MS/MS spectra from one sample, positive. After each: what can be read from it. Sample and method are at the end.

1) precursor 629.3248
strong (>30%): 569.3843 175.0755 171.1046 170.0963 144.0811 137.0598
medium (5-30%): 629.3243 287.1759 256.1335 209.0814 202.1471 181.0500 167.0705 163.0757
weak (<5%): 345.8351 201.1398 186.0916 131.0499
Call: Fragments with one fitting formula: 170.0963 C12H12N+, 144.0811 C10H10N+. No formula scored well. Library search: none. Energy setting: 27.5.

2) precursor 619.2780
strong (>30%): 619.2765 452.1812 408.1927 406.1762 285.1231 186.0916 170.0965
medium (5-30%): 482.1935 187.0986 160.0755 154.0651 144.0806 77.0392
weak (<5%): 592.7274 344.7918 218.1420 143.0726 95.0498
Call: Fragments with one fitting formula: 170.0965 C12H12N+, 144.0806 C10H10N+, 95.0498 C6H7O+, 77.0392 C6H5+. No formula scored well. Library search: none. Energy setting: 27.5.

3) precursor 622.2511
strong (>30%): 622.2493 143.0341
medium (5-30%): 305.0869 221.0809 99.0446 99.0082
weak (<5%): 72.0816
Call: Fragments with one fitting formula: 143.0341 C6H7O4+, 99.0446 C5H7O2+, 99.0082 C4H3O3+. Ranked ion formulas (unconfirmed): C30H40NO13+, score 0.35. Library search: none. Energy setting: 27.5.

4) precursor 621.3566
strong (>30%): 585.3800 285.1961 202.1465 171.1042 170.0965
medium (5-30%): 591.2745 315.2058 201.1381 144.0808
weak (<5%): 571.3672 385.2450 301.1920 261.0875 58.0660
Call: Mass differences fit HCl to 585.3800. Fragments with one fitting formula: 170.0965 C12H12N+, 144.0808 C10H10N+. No formula scored well. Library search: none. Energy setting: 27.5.

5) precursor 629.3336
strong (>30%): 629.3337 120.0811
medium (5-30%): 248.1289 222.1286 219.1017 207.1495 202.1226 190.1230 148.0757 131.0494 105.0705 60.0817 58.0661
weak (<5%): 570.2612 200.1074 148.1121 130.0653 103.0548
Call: Fragments with one fitting formula: 148.1121 C10H14N+, 130.0653 C9H8N+, 120.0811 C8H10N+, 105.0705 C8H9+, 103.0548 C8H7+. No formula scored well. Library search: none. Energy setting: 27.5.

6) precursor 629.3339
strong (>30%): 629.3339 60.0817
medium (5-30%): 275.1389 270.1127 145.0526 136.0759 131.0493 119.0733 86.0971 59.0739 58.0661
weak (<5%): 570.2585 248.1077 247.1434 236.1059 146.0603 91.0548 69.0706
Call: Fragments with one fitting formula: 136.0759 C8H10NO+, 91.0548 C7H7+, 86.0971 C5H12N+. No formula scored well. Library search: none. Energy setting: 27.5.

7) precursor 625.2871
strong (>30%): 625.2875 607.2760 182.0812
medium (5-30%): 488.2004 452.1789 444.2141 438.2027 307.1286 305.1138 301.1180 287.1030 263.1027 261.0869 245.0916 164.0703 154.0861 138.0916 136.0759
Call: Mass differences fit H2O to 607.2760. Fragments with one fitting formula: 154.0861 C8H12NO2+, 138.0916 C8H12NO+, 136.0759 C8H10NO+. No formula scored well. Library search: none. Energy setting: 27.5.

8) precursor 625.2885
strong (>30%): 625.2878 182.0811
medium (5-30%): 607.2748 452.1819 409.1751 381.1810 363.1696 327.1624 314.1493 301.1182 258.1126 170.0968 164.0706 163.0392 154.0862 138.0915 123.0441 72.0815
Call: Ranked ion formulas (unconfirmed): C35H42N2NaO7+, score 0.56. If right, neutral C35H42N2O7, [M+Na]+. Under C35H42N2NaO7+: main product ions: 381.1810 C22H25N2O4+, 363.1696 C20H24N2NaO3+, 301.1182 C16H17N2O4+, 258.1126 C15H16NO3+, 182.0811 C9H12NO3+, 170.0968 C12H12N+, 164.0706 C9H10NO2+, 163.0392 C9H7O3+, 154.0862 C8H12NO2+, 138.0915 C8H12NO+, 123.0441 C7H7O2+, 72.0815 C4H10N+. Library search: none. Energy setting: 27.5.

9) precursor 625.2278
strong (>30%): 387.1439 [C21H23O7+] 221.0807 [C12H13O4+] 209.0808 [C11H13O4+] 179.0702 [C10H11O3+]
medium (5-30%): 607.2128 589.2057 411.1445 [C23H23O7+] 379.1167 361.1319 355.1174 [C20H19O6+] 327.1223 [C19H19O5+] 323.0909 [C19H15O5+] 295.0969 [C18H15O4+] 191.0701 [C11H11O3+] 167.0703 [C9H11O3+] 163.0751 [C10H11O2+] 151.0753 [C9H11O2+] 107.0496 [C7H7O+]
Call: Tentative composition C33H37O12+. Estimated probability 0.60. Energy setting: 27.5.

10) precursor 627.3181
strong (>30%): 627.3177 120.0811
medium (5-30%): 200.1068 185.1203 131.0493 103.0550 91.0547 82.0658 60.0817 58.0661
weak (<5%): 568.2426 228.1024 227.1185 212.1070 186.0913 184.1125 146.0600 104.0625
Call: Fragments with one fitting formula: 120.0811 C8H10N+, 103.0550 C8H7+, 91.0547 C7H7+, 82.0658 C5H8N+. No formula scored well. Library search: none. Energy setting: 27.5.

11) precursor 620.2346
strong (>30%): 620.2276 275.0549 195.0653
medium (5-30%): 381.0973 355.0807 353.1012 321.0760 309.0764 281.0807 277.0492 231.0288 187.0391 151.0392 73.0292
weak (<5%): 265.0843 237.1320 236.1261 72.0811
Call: Fragments with one fitting formula: 72.0811 C4H10N+. No formula scored well. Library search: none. Energy setting: 27.5.

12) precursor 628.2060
strong (>30%): 297.0972 [C14H17O7+] 193.0861 [C11H13O3+] 161.0598 [C10H9O2+] 133.0650 [C9H9O+]
medium (5-30%): 477.1754 [C24H29O10+ loss of C4H9NO3S] 209.0811 [C11H13O4+] 165.0909 [C10H13O2+] 150.0680 149.0602 [C9H9O2+] 105.0704 [C8H9+]
weak (<5%): 223.0425 [C11H11O3S+] 181.0861 177.0547 167.0697 163.0390 [C9H7O3+]
Call: Tentative composition C28H38NO13S+. Estimated probability 0.58. Energy setting: 27.5.

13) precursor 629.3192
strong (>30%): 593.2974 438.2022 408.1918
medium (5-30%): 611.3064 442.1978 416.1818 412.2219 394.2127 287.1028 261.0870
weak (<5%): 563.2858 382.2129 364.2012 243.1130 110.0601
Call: Mass differences fit 2 H2O to 593.2974. Ranked ion formulas (unconfirmed): C32H45N4O9+, score 0.14. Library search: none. Energy setting: 27.5.

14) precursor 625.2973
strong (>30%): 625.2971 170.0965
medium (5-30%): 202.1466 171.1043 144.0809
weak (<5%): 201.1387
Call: Fragments with one fitting formula: 170.0965 C12H12N+, 144.0809 C10H10N+. Ranked ion formulas (unconfirmed): C30H45N2O12+, score 0.26. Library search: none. Energy setting: 27.5.

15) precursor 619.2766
strong (>30%): 122.0967 [C8H12N+]
medium (5-30%): 619.2770 [C33H39N4O8+ precursor] 601.2671 [C33H37N4O7+ loss of H2O] 591.2820 [C32H39N4O7+ loss of CO] 470.1925 [C24H28N3O7+ loss of C9H11NO] 261.0870 [C13H13N2O4+] 191.0814 [C10H11N2O2+] 181.0971 [C9H13N2O2+] 164.0706 [C9H10NO2+] 150.0914 [C9H12NO+] 107.0734
weak (<5%): 456.2121 [C24H30N3O6+ loss of C9H9NO2] 307.1298 [C15H19N2O5+] 287.1027 263.1027 230.0816 [C13H12NO3+] 136.0760 [C8H10NO+] 70.0658
Call: C33H39N4O8+; most likely C33H38N4O8 as [M+H]+. No structure assigned. Estimated probability 0.75. Energy setting: 27.5.

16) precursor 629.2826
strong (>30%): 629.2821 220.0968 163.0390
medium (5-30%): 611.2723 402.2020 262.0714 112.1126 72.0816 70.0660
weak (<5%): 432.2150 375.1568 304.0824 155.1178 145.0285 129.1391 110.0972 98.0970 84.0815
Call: Mass differences fit H2O to 611.2723. Ranked ion formulas (unconfirmed): C34H40F3N2O6+, score 0.78; C31H41N4O10+, score 0.16. Under C34H40F3N2O6+: peaks explained: 611.2723 C34H38F3N2O5+, 262.0714 C13H12NO5+, 220.0968 C12H14NO3+, 163.0390 C9H7O3+, 145.0285 C9H5O2+, 112.1126 C7H14N+, 84.0815 C5H10N+, 72.0816 C4H10N+, 70.0660 C4H8N+. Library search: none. Energy setting: 27.5.

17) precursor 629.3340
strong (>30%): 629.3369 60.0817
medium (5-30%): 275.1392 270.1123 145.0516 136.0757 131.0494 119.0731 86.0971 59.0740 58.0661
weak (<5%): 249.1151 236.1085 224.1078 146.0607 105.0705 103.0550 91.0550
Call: Fragments with one fitting formula: 136.0757 C8H10NO+, 105.0705 C8H9+, 86.0971 C5H12N+. No formula scored well. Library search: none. Energy setting: 27.5.

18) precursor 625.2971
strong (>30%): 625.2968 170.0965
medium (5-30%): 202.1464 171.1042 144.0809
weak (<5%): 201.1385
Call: Fragments with one fitting formula: 170.0965 C12H12N+, 144.0809 C10H10N+. Ranked ion formulas (unconfirmed): C30H45N2O12+, score 0.26. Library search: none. Energy setting: 27.5.

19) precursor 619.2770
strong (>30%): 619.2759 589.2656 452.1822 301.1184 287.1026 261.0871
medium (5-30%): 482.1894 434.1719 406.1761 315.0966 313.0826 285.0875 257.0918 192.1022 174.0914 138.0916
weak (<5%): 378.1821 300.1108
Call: Fragments with one fitting formula: 138.0916 C8H12NO+. Ranked ion formulas (unconfirmed): C33H39N4O8+, score 0.16. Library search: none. Energy setting: 27.5.

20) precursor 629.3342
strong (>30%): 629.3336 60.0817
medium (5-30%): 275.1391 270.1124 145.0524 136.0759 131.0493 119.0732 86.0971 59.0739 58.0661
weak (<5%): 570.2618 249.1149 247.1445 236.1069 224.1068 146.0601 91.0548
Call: Mass differences fit C3H9N to 570.2618. Fragments with one fitting formula: 136.0759 C8H10NO+, 91.0548 C7H7+, 86.0971 C5H12N+. No formula scored well. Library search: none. Energy setting: 27.5.

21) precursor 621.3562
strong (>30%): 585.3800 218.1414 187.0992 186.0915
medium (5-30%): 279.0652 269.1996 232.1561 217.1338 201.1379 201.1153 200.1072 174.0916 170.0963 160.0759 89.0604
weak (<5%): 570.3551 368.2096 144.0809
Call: Mass differences fit HCl to 585.3800. Fragments with one fitting formula: 170.0963 C12H12N+, 89.0604 C4H9O2+. No formula scored well. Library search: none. Energy setting: 27.5.

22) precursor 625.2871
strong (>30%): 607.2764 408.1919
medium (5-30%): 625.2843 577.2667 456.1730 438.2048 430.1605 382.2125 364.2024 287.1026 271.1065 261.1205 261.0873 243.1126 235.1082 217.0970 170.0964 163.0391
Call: Mass differences fit H2O to 607.2764. Fragments with one fitting formula: 170.0964 C12H12N+. Ranked ion formulas (unconfirmed): C32H41N4O9+, score 0.36. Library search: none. Energy setting: 27.5.

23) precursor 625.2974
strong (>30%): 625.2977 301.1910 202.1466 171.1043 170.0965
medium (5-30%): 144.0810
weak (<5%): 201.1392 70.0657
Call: Mass differences fit C12H20O10 to 301.1910. Fragments with one fitting formula: 170.0965 C12H12N+, 144.0810 C10H10N+. Ranked ion formulas (unconfirmed): C30H45N2O12+, score 0.26. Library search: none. Energy setting: 27.5.

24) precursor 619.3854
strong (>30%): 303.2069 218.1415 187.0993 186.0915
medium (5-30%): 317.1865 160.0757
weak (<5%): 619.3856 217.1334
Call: Ranked ion formulas (unconfirmed): C36H51N4O5+, score 0.14. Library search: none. Energy setting: 27.5.

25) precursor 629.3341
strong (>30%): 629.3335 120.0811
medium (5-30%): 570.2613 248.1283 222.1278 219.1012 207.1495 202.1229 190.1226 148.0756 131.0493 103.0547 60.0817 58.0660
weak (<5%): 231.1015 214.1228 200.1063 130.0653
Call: Fragments with one fitting formula: 130.0653 C9H8N+, 120.0811 C8H10N+, 103.0547 C8H7+. No formula scored well. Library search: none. Energy setting: 27.5.

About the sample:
Organism listed for the study: Selaginella moellendorffii
Acquired on: Q Exactive
Dataset: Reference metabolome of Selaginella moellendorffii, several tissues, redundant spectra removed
